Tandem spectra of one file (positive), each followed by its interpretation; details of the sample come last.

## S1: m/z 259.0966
85.0615,4
96.0531,4
107.0495,12 (C7H7O+)
111.0472,3
117.0706,4 (C9H9+)
121.0640,3 (C8H9O+)
122.0667,4
131.0464,3
133.0615,5
135.1140,3
139.0382,70 (C7H7O3+)
140.0437,5
141.0553,3 (C7H9O3+)
146.1157,3
147.1134,3
156.0743,3
159.0826,4
161.1299,4
170.0994,4
171.0588,3
171.1232,3
199.1117,4
205.0975,4
210.1585,3
212.0846,5
223.1314,3
228.8206,3
233.1343,4
236.0853,3
237.0773,4
237.1299,3
238.1263,4
240.1897,3
241.1443,4
243.1048,7
259.0959,100 (precursor)
-> Ion formula probably C15H15O4+. Retention 209 s.
Candidates for C15H14O4 [M+H]+, with the chance of each: 4-(4-hydroxyphenyl)-3,4-dihydro-2H-chromene-5,7-diol, Oc1ccc(C2CCOc3cc(O)cc(O)c32)cc1 (5%); Apigeniflavan, Oc1ccc(C2CCc3c(O)cc(O)cc3O2)cc1 (5%); not listed (90%)

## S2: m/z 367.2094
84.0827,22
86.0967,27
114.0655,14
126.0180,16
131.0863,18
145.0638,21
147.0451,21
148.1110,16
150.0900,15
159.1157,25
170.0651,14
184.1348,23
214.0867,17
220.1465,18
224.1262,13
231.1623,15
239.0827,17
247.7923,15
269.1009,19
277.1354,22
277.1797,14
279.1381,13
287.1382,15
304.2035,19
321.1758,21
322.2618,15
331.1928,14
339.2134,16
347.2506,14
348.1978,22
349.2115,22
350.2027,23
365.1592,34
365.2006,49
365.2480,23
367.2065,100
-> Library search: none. Formula: undetermined. By mass alone: 126.0180 C5H4NO3+, 86.0967 C5H12N+. Commonly read as 86.0967 (leucine or isoleucine immonium), though other structures fit. Retention 214 s.

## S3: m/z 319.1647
124.0759,10 (C7H10NO+)
126.0898,10
133.0630,8
134.0584,10
143.0868,7
148.0767,89
149.0763,14
156.0798,7 (C11H10N+)
166.0854,88 (C9H12NO2+)
167.0849,12 (C13H11+)
170.0240,8
176.0702,12 (C10H10NO2+)
190.0878,7
194.0816,65 (C10H12NO3+)
200.0547,7
201.0975,8
213.1616,10
215.0913,10
218.0957,9 (C16H12N+)
234.1573,6
248.1302,7
253.2004,9
258.1169,8
273.1583,26
289.1615,9
291.1678,14
292.1691,8
299.0949,9
299.1264,7
301.1545,62 (C17H21N2O3+ (H2O lost))
301.6841,7
302.1592,17
304.1165,33
317.0959,7
317.1609,7
319.1644,100
-> Ion C17H23N2O4+, likely [M+H]+ of C17H22N2O4; structure open. This scan alone may not settle the call. Retention 214 s.
Candidates for C17H22N2O4 [M+H]+, with the chance of each: CCc1c(Cc2[nH]c(C(=O)O)c(C)c2CC)[nH]c(C(=O)O)c1C (17%); not listed (83%)

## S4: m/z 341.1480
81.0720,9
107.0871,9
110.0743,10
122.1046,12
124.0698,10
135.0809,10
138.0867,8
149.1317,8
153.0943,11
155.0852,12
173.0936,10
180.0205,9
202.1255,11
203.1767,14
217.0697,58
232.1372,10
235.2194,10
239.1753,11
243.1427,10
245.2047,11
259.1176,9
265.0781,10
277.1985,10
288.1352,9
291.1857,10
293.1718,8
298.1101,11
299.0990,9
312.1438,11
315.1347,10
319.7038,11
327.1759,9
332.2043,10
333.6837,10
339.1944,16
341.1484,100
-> Ion formula probably C17H22N2NaO4+. This ion alone may not settle the call. Retention 220 s.

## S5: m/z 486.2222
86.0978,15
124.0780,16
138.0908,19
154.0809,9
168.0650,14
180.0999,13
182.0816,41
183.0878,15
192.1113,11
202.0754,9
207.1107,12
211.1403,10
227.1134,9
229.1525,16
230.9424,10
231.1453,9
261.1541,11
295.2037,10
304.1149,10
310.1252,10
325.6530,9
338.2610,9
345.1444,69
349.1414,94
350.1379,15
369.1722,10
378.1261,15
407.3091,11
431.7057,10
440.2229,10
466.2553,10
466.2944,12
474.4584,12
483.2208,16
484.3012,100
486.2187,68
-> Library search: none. Formula: undetermined. By mass alone: 168.0650 C8H10NO3+, 138.0908 C8H12NO+. Retention 222 s.

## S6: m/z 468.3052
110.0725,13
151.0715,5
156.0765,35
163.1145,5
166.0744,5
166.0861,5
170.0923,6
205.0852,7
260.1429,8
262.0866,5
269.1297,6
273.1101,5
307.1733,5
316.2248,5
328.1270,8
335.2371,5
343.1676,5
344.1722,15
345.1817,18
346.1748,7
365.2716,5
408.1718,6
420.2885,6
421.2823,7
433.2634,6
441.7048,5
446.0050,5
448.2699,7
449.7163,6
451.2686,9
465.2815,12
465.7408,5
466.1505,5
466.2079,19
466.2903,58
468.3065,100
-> Ion formula probably C24H42N3O6+. This scan alone may not settle the call. Retention 223 s.

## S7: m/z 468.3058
95.0619,3
110.0703,19 (C5H8N3+)
118.0898,5
124.0718,4
129.1018,3 (C6H13N2O+)
132.0800,3 (C9H10N+)
135.1157,3
137.0604,6 (C8H9O2+)
147.0399,3 (C4H7N2O4+)
156.0781,37
161.0823,3
164.0235,3
196.1434,3 (C10H18N3O+)
237.0814,3
241.1651,3
263.1115,3
265.0901,3
285.1593,3
311.2239,4 (C21H29NO+•)
344.1702,9
346.1873,3
394.1875,3
413.2146,3
420.2899,5
422.3079,3
433.2738,3
449.2814,3
449.3068,4
452.1902,3
453.7443,4
463.2594,3
465.2006,3
465.2643,5
466.2330,7
466.2860,26
468.3040,100 (precursor)
-> Ion formula probably C24H42N3O6+. This scan alone may not settle the call. Retention 224 s.

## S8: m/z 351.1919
81.0695,6 (C6H9+)
95.8978,7
109.1063,9
122.0582,7
124.0768,11
135.0264,6
136.0747,33 (C8H10NO+)
145.0998,6
153.0544,7 (C8H9O3+)
164.0706,100 (C9H10NO2+)
165.0760,14
167.0850,9 (C13H11+)
181.1276,12
182.0569,8
182.0806,89 (C9H12NO3+)
183.0871,16
201.1431,8
215.0661,12 (C8H11N2O5+)
223.0844,6
227.1104,18
241.0692,6
277.2142,15
287.1843,6
295.2232,10
297.6982,7
308.0109,6
313.2324,6
319.1954,7
324.6724,6
331.1948,11
332.1460,8
332.2027,8
334.2127,8
335.2165,7
349.1684,9
349.1981,10
-> Ion C18H27N2O5+, likely [M+H]+ of C18H26N2O5; structure open. This scan alone may not settle the call. Retention 225 s.
Candidates for C18H26N2O5 [M+H]+, with the chance of each: CN(C)c1ccc(C(=O)OCC(=O)NC2CCCCC(O)C2)cc1O (in silico) (8%); CC(=O)c1c(C)[nH]c(C(=O)OC(C)C(=O)N2CC(C)OC(C)C2)c1C (4%); not listed (88%)

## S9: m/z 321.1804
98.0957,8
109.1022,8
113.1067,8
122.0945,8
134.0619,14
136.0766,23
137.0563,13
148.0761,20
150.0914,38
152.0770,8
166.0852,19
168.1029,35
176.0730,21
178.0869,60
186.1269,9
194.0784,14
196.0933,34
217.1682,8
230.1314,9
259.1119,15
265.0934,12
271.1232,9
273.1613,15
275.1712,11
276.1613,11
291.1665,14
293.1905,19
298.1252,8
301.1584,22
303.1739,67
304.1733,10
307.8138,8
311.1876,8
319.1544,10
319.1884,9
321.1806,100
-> Ion C17H25N2O4+, likely [M+H]+ of C17H24N2O4; structure open. Retention 225 s.

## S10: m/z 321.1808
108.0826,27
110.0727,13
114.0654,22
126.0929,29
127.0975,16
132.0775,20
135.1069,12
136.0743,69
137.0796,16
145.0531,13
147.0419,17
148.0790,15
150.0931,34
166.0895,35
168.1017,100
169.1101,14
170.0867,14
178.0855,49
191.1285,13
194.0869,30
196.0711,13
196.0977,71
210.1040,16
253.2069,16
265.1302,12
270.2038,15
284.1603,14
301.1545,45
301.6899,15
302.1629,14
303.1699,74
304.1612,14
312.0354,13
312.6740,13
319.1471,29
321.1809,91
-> Ion formula probably C17H25N2O4+. Retention 227 s.

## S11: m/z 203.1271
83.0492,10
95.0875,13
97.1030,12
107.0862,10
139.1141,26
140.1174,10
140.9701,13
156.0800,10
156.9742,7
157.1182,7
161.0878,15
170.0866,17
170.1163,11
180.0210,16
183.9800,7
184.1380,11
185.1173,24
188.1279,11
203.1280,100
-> The ion is C10H19O4+. This scan alone may not settle the call. Some main peaks are unassigned, so the spectrum may be mixed. Retention 227 s.

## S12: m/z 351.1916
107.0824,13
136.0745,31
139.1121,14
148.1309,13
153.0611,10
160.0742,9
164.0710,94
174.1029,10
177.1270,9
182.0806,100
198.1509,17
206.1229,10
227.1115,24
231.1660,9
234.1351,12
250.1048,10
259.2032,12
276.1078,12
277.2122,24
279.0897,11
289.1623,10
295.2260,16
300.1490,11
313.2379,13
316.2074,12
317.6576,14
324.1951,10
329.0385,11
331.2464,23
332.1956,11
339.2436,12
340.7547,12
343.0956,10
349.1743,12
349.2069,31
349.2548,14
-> Ion formula probably C18H27N2O5+. This scan alone may not settle the call. Retention 227 s.

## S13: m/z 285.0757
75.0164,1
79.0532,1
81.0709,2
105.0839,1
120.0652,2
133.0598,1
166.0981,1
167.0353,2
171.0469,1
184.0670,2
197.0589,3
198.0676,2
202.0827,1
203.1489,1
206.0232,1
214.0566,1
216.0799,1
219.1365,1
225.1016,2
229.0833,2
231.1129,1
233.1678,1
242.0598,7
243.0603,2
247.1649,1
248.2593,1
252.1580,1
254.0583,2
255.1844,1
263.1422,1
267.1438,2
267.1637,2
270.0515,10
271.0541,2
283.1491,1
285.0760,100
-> Ion C16H13O5+, likely [M+H]+ of C16H12O5; structure open. Retention 228 s.

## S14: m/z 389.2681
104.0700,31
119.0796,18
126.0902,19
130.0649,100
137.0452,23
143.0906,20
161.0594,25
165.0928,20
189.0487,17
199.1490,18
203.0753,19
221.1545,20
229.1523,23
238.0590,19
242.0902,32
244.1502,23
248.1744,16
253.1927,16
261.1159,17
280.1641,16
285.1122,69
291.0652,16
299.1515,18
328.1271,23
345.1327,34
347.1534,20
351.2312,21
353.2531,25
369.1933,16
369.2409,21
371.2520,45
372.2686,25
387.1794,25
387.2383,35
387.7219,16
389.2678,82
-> Ion formula probably C24H37O4+. Some main peaks are unassigned, so the spectrum may be mixed. Retention 228 s.

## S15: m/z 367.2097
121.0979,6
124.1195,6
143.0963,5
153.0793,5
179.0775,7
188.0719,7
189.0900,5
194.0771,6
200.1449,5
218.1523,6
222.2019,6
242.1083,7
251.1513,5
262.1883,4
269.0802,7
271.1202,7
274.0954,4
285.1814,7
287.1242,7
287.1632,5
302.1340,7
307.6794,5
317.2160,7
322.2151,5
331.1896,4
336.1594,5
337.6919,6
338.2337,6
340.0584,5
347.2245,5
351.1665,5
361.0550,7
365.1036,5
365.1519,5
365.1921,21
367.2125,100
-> Ion formula probably C20H31O6+. This scan alone may not settle the call. Retention 229 s.

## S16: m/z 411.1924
121.0670,6
124.0390,6 (C6H6NO2+)
135.1153,6
138.0987,7
145.0270,32
147.0437,54 (C9H7O2+)
153.0557,7
156.0993,6
161.0579,10
165.0531,6
168.0803,6 (C12H10N+)
171.0434,6 (C11H7O2+)
177.0279,12
177.0547,100 (C10H9O3+)
188.0728,9
229.1351,7
235.0603,6 (C12H11O5+)
235.1431,35 (C13H19N2O2+)
248.1299,11 (C17H16N2+•)
261.1245,8
265.1515,46
270.1117,7 (C16H16NO3+)
291.1270,14
310.1320,7
360.1289,8
364.2480,8
369.0594,6
375.2593,9
389.2581,7
392.2443,6
393.2277,7
395.2374,6
408.7111,6
409.2220,15
409.2781,12
411.1886,46 (precursor)
-> Tentatively COc1cc(C=CC(=O)NCCCCNC(=O)C=Cc2ccc(O)cc2)ccc1O (C23H26N2O5, [M+H]+). This scan alone may not settle the call. Retention 230 s.
Candidates for C23H26N2O5 [M+H]+, with the chance of each: COc1cc(C=CC(=O)NCCCCNC(=O)C=Cc2ccc(O)cc2)ccc1O (66%); Coumaroyl feruloylputrescine, COc1cc(C=CC(=O)N(CCCCN)C(=O)C=Cc2ccc(O)cc2)ccc1O (7%); not listed (27%)

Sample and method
Organism: Mus musculus
MS platform: maXis
Preparation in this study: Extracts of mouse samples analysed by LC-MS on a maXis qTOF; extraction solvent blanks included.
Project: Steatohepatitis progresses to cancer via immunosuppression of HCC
